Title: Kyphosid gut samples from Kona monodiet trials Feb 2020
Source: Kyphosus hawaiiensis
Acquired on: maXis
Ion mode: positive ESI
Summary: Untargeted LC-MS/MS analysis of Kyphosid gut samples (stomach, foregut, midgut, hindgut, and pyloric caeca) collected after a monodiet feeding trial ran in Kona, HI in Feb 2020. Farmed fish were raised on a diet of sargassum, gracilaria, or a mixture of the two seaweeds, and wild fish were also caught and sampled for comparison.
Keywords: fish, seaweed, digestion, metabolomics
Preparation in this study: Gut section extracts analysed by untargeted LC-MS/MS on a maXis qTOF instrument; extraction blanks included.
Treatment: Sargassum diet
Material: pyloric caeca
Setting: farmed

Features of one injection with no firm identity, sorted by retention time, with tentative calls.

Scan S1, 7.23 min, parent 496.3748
productMz = 86.096; RelativeIntensity = 95; ann = C5H12N+
productMz = 104.107; RelativeIntensity = 471; ann = C5H14NO+
productMz = 105.110; RelativeIntensity = 51
productMz = 124.999; RelativeIntensity = 134; ann = C2H6O4P+
productMz = 155.010; RelativeIntensity = 20
productMz = 166.063; RelativeIntensity = 27
productMz = 184.074; RelativeIntensity = 999; ann = C5H15NO4P+
productMz = 185.076; RelativeIntensity = 88
productMz = 313.275; RelativeIntensity = 59; ann = C19H37O3+
productMz = 478.333; RelativeIntensity = 39
productMz = 496.377; RelativeIntensity = 156; ann = precursor
Likely formula C25H54NO6P ([M+H]+, ion C25H55NO6P+). Likely class: Glycerophospholipids.
Possible structures for C25H54NO6P [M+H]+ (probability): 1-O-hexadecyl-2-C-methyl-3-phosphatidylcholine, CCCCCCCCCCCCCCCCOCC(C)(O)COP(=O)([O-])OCC[N+](C)(C)C: 30% | 1-O-Hexadecyl-2-O-methyl-rac-glycero-3-phosphocholine, CCCCCCCCCCCCCCCCOCC(COP(=O)([O-])OCC[N+](C)(C)C)OC: 6% | not listed: 64%

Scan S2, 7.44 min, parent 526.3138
productMz = 86.095; RelativeIntensity = 38
productMz = 88.039; RelativeIntensity = 69; ann = C3H6NO2+
productMz = 98.984; RelativeIntensity = 53; ann = H4O4P+
productMz = 104.107; RelativeIntensity = 170; ann = C5H14NO+
productMz = 125.000; RelativeIntensity = 44; ann = C2H6O4P+
productMz = 155.011; RelativeIntensity = 167; ann = C3H8O5P+
productMz = 173.021; RelativeIntensity = 89; ann = C3H10O6P+
productMz = 184.074; RelativeIntensity = 670; ann = C5H15NO4P+
productMz = 185.077; RelativeIntensity = 49
productMz = 267.269; RelativeIntensity = 46; ann = C18H35O+
productMz = 341.306; RelativeIntensity = 999; ann = C21H41O3+
productMz = 342.309; RelativeIntensity = 286
productMz = 343.314; RelativeIntensity = 34
productMz = 354.301; RelativeIntensity = 107; ann = C21H40NO3+
productMz = 355.304; RelativeIntensity = 36
productMz = 421.270; RelativeIntensity = 34
productMz = 506.359; RelativeIntensity = 31
productMz = 524.370; RelativeIntensity = 75
Tentatively the lipid LPS 18:0 (C24H48NO9P, [M+H]+).

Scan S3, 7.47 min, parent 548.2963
productMz = 104.107; RelativeIntensity = 33
productMz = 120.966; RelativeIntensity = 119
productMz = 176.994; RelativeIntensity = 62
productMz = 184.075; RelativeIntensity = 61
productMz = 189.988; RelativeIntensity = 34
productMz = 195.004; RelativeIntensity = 146; ann = C3H9NaO6P+
productMz = 207.999; RelativeIntensity = 290; ann = C3H8NNaO6P+
productMz = 282.037; RelativeIntensity = 34
productMz = 341.307; RelativeIntensity = 590; ann = C21H41O3+
productMz = 342.309; RelativeIntensity = 135
productMz = 381.301; RelativeIntensity = 48; ann = C23H41O4+
productMz = 443.255; RelativeIntensity = 218
productMz = 444.257; RelativeIntensity = 62
productMz = 461.265; RelativeIntensity = 999
productMz = 462.269; RelativeIntensity = 249
productMz = 463.269; RelativeIntensity = 40
productMz = 487.281; RelativeIntensity = 55; ann = C23H45NaO7P+ loss of CH3NO2
productMz = 548.296; RelativeIntensity = 261; ann = precursor
Tentatively the lipid LPS 18:0 (C24H48NO9P, [M+Na]+).

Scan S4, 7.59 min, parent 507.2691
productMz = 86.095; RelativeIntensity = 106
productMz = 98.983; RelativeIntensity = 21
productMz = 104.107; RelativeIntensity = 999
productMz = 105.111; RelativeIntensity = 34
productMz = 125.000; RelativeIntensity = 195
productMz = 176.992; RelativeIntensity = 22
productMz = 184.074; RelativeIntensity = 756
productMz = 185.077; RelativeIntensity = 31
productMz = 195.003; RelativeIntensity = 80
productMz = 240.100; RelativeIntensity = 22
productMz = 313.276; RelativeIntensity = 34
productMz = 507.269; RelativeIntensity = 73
Small ions: 104.107 C5H14NO+, 86.095 C5H12N+. Often a marker: 104.107 (choline); isomers are possible. Candidate ion formulas, none certain: C24H40N2NaO8+ (89% of fragment height).

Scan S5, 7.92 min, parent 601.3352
productMz = 95.085; RelativeIntensity = 26
productMz = 98.984; RelativeIntensity = 33
productMz = 155.012; RelativeIntensity = 137; ann = C3H8O5P+
productMz = 173.022; RelativeIntensity = 34
productMz = 184.074; RelativeIntensity = 54
productMz = 200.952; RelativeIntensity = 24
productMz = 239.202; RelativeIntensity = 55; ann = C15H27O2+
productMz = 261.038; RelativeIntensity = 43
productMz = 267.272; RelativeIntensity = 41
productMz = 268.272; RelativeIntensity = 22
productMz = 317.066; RelativeIntensity = 25
productMz = 335.073; RelativeIntensity = 35
productMz = 341.307; RelativeIntensity = 999; ann = C21H41O3+
productMz = 342.311; RelativeIntensity = 239
productMz = 343.312; RelativeIntensity = 37
productMz = 348.256; RelativeIntensity = 82
productMz = 586.456; RelativeIntensity = 34
Likely the lipid LPI 18:0 (C27H53O12P, [M+H]+).

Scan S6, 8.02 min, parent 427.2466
productMz = 109.101; RelativeIntensity = 58; ann = C8H13+
productMz = 125.000; RelativeIntensity = 31
productMz = 167.104; RelativeIntensity = 214; ann = C8H16NaO2+
productMz = 171.004; RelativeIntensity = 51
productMz = 184.070; RelativeIntensity = 35
productMz = 189.016; RelativeIntensity = 181; ann = C8H6NaO4+
productMz = 190.027; RelativeIntensity = 44
productMz = 301.141; RelativeIntensity = 298; ann = C16H22NaO4+
productMz = 302.147; RelativeIntensity = 30
productMz = 315.123; RelativeIntensity = 449
productMz = 316.122; RelativeIntensity = 61
productMz = 371.158; RelativeIntensity = 34
productMz = 373.216; RelativeIntensity = 37
productMz = 425.221; RelativeIntensity = 40
productMz = 427.245; RelativeIntensity = 999; ann = precursor
Likely formula C24H36O5 ([M+Na]+, ion C24H36NaO5+). Likely class: Benzene and substituted derivatives.
Possible structures for C24H36O5 [M+Na]+ (probability): CCCCC(CC)COC(=O)c1ccccc1C(=O)OCC(CC)CCC(C)=O (in silico): 8% | 2-O-octanoyl 1-O-octyl benzene-1,2-dicarboxylate, CCCCCCCCOC(=O)c1ccccc1C(=O)OC(=O)CCCCCCC: 5% | not listed: 87%

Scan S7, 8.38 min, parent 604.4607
productMz = 83.086; RelativeIntensity = 57; ann = C6H11+
productMz = 124.007; RelativeIntensity = 104; ann = C2H6NO3S+
productMz = 184.074; RelativeIntensity = 108; ann = C9H12O4+•
productMz = 200.954; RelativeIntensity = 107
productMz = 239.204; RelativeIntensity = 339
productMz = 256.229; RelativeIntensity = 131
productMz = 266.280; RelativeIntensity = 77
productMz = 334.238; RelativeIntensity = 50
productMz = 348.258; RelativeIntensity = 999; ann = C18H38NO3S+
productMz = 349.262; RelativeIntensity = 170
productMz = 366.267; RelativeIntensity = 199; ann = C18H40NO4S+
productMz = 401.239; RelativeIntensity = 94
productMz = 586.452; RelativeIntensity = 405; ann = C33H64NO5S+ loss of H2O
productMz = 587.452; RelativeIntensity = 202
Tentatively CCCCCC=CCCCCCCC(O)C(=O)NC(CS(=O)(=O)O)C(O)CCCCCCCCCCCCCCC or a related isomer (C33H65NO6S, [M+H]+). Likely class: Fatty Acyls.
Possible structures for C33H65NO6S [M+H]+ (probability): CCCCCC=CCCCCCCC(O)C(=O)NC(CS(=O)(=O)O)C(O)CCCCCCCCCCCCCCC: 10% | CC(C)CCCCCCCCCCCCC(O)C(CS(=O)(=O)O)NC(=O)C(=O)CCCCCCCCCCC(C)C: 3% | not listed: 87%

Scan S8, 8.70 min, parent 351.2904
productMz = 93.068; RelativeIntensity = 57
productMz = 95.086; RelativeIntensity = 210; ann = C7H11+
productMz = 107.086; RelativeIntensity = 112; ann = C8H11+
productMz = 109.101; RelativeIntensity = 92; ann = C8H13+
productMz = 121.101; RelativeIntensity = 82; ann = C9H13+
productMz = 123.079; RelativeIntensity = 139
productMz = 123.118; RelativeIntensity = 96; ann = C9H15+
productMz = 135.117; RelativeIntensity = 88; ann = C10H15+
productMz = 149.133; RelativeIntensity = 66; ann = C11H17+
productMz = 163.148; RelativeIntensity = 153; ann = C12H19+
productMz = 167.143; RelativeIntensity = 138; ann = C11H19O+
productMz = 168.146; RelativeIntensity = 60
productMz = 179.144; RelativeIntensity = 163; ann = C12H19O+
productMz = 277.217; RelativeIntensity = 90; ann = C18H29O2+ loss of C4H10O
productMz = 305.284; RelativeIntensity = 73; ann = C21H37O+ loss of CH2O2
productMz = 333.279; RelativeIntensity = 292; ann = C22H37O2+ loss of H2O
productMz = 334.288; RelativeIntensity = 92; ann = C22H38O2+•
productMz = 351.290; RelativeIntensity = 999; ann = precursor
Tentatively 3,4-Dimethyl-5-pentyl-2-furanundecanoic acid, CCCCCc1oc(CCCCCCCCCCC(=O)O)c(C)c1C or a related isomer (C22H38O3, [M+H]+).
Possible structures for C22H38O3 [M+H]+ (probability): 3,4-Dimethyl-5-pentyl-2-furanundecanoic acid, CCCCCc1oc(CCCCCCCCCCC(=O)O)c(C)c1C: 67% | 15-(5-propylfuran-2-yl)pentadecanoic acid, CCCc1ccc(CCCCCCCCCCCCCCC(=O)O)o1: 5% | 11-(5-hexyl-4-methylfuran-2-yl)undecanoic acid, CCCCCCc1oc(CCCCCCCCCCC(=O)O)cc1C: 4% | 11-(5-heptylfuran-2-yl)undecanoic acid, CCCCCCCc1ccc(CCCCCCCCCCC(=O)O)o1: 3% | not listed: 21%

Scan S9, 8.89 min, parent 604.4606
productMz = 124.007; RelativeIntensity = 138; ann = C2H6NO3S+
productMz = 184.889; RelativeIntensity = 38
productMz = 239.202; RelativeIntensity = 346; ann = C15H27O2+
productMz = 240.206; RelativeIntensity = 94
productMz = 256.229; RelativeIntensity = 115
productMz = 266.285; RelativeIntensity = 153; ann = C18H36N+
productMz = 334.243; RelativeIntensity = 90; ann = C17H36NO3S+
productMz = 341.310; RelativeIntensity = 38
productMz = 348.258; RelativeIntensity = 999; ann = C18H38NO3S+
productMz = 349.261; RelativeIntensity = 252
productMz = 350.254; RelativeIntensity = 59; ann = C17H36NO6+
productMz = 366.271; RelativeIntensity = 81
productMz = 367.272; RelativeIntensity = 56
productMz = 390.267; RelativeIntensity = 36
productMz = 586.450; RelativeIntensity = 495; ann = C33H64NO5S+ loss of H2O
productMz = 587.454; RelativeIntensity = 157
productMz = 588.465; RelativeIntensity = 33
productMz = 604.455; RelativeIntensity = 49; ann = precursor
Tentatively CCCCCC=CCCCCCCC(O)C(=O)NC(CS(=O)(=O)O)C(O)CCCCCCCCCCCCCCC or a related isomer (C33H65NO6S, [M+H]+). Likely class: Fatty Acyls.
Possible structures for C33H65NO6S [M+H]+ (probability): CCCCCC=CCCCCCCC(O)C(=O)NC(CS(=O)(=O)O)C(O)CCCCCCCCCCCCCCC: 11% | CC(C)CCCCCCCCCCCCC(O)C(CS(=O)(=O)O)NC(=O)C(=O)CCCCCCCCCCC(C)C: 3% | not listed: 86%

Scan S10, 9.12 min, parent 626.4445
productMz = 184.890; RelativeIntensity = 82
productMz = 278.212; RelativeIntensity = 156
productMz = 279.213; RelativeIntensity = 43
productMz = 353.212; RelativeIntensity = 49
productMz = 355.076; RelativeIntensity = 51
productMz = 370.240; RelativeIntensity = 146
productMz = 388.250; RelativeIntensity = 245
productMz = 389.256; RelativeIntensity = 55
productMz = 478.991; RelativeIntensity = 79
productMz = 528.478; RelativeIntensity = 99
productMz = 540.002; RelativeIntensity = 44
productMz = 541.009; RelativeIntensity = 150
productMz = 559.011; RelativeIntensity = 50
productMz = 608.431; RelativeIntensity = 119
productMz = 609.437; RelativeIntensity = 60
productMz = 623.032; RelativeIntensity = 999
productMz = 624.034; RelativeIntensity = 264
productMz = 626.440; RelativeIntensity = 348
Composition C33H65NNaO6S+; not identified further. This ion alone may not settle the call. Some main peaks are unassigned, so the spectrum may be mixed.

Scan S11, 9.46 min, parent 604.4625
productMz = 124.006; RelativeIntensity = 138; ann = C2H6NO3S+
productMz = 184.888; RelativeIntensity = 81
productMz = 239.202; RelativeIntensity = 313; ann = C15H27O2+
productMz = 256.228; RelativeIntensity = 115; ann = C15H30NO2+
productMz = 266.284; RelativeIntensity = 134; ann = C18H36N+
productMz = 334.242; RelativeIntensity = 90; ann = C17H36NO3S+
productMz = 348.255; RelativeIntensity = 999; ann = C18H38NO3S+
productMz = 349.261; RelativeIntensity = 414
productMz = 350.254; RelativeIntensity = 79; ann = C17H36NO6+
productMz = 366.267; RelativeIntensity = 195; ann = C18H40NO4S+
productMz = 390.267; RelativeIntensity = 92; ann = C20H40NO4S+
productMz = 586.450; RelativeIntensity = 453; ann = C33H64NO5S+ loss of H2O
productMz = 587.452; RelativeIntensity = 171
productMz = 601.455; RelativeIntensity = 76
Tentatively CCCCCC=CCCCCCCC(O)C(=O)NC(CS(=O)(=O)O)C(O)CCCCCCCCCCCCCCC or a related isomer (C33H65NO6S, [M+H]+). Likely class: Fatty Acyls.
Possible structures for C33H65NO6S [M+H]+ (probability): CCCCCC=CCCCCCCC(O)C(=O)NC(CS(=O)(=O)O)C(O)CCCCCCCCCCCCCCC: 11% | CC(C)CCCCCCCCCCCCC(O)C(CS(=O)(=O)O)NC(=O)C(=O)CCCCCCCCCCC(C)C: 3% | not listed: 86%

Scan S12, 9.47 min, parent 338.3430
productMz = 81.069; RelativeIntensity = 421; ann = C6H9+
productMz = 83.085; RelativeIntensity = 777; ann = C6H11+
productMz = 93.070; RelativeIntensity = 368; ann = C7H9+
productMz = 95.085; RelativeIntensity = 582; ann = C7H11+
productMz = 97.065; RelativeIntensity = 486; ann = C6H9O+
productMz = 97.101; RelativeIntensity = 827; ann = C7H13+
productMz = 100.076; RelativeIntensity = 596; ann = C5H10NO+
productMz = 107.085; RelativeIntensity = 474; ann = C8H11+
productMz = 111.081; RelativeIntensity = 514; ann = C7H11O+
productMz = 114.091; RelativeIntensity = 456; ann = C6H12NO+
productMz = 121.101; RelativeIntensity = 619; ann = C9H13+
productMz = 125.096; RelativeIntensity = 428; ann = C8H13O+
productMz = 135.117; RelativeIntensity = 999; ann = C10H15+
productMz = 139.112; RelativeIntensity = 377; ann = C9H15O+
productMz = 149.132; RelativeIntensity = 587; ann = C11H17+
productMz = 303.306; RelativeIntensity = 371; ann = C22H39+ loss of H2O + NH3
productMz = 321.316; RelativeIntensity = 403; ann = C22H41O+ loss of NH3
productMz = 338.343; RelativeIntensity = 576; ann = precursor
Likely formula C22H43NO ([M+H]+, ion C22H44NO+). Likely class: Fatty Acyls.

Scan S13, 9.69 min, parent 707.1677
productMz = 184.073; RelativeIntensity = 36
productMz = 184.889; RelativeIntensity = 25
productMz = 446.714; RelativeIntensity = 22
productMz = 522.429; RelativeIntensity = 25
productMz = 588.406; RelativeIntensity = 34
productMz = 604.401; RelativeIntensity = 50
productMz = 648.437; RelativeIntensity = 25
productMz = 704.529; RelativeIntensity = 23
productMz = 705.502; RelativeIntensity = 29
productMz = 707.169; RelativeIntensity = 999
Likely siloxane background ion. This scan alone may not settle the call.

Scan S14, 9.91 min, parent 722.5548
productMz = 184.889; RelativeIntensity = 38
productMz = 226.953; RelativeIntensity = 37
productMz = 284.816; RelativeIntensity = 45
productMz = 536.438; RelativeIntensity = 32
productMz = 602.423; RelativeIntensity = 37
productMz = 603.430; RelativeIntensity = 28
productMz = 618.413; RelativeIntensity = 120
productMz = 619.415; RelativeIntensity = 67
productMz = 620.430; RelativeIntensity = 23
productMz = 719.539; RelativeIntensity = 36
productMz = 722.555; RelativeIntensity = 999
Ion formula probably C42H76NO8+. This scan alone may not settle the call.

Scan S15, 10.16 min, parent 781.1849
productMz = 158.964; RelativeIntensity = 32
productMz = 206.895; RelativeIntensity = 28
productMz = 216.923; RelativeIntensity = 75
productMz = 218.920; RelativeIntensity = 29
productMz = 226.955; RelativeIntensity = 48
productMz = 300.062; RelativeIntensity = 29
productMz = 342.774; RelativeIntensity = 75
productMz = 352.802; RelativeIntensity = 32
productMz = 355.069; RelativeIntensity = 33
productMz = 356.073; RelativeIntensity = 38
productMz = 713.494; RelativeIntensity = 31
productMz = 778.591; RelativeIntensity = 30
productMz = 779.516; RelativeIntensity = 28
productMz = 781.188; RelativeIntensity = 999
Likely siloxane background ion. This scan alone may not settle the call.
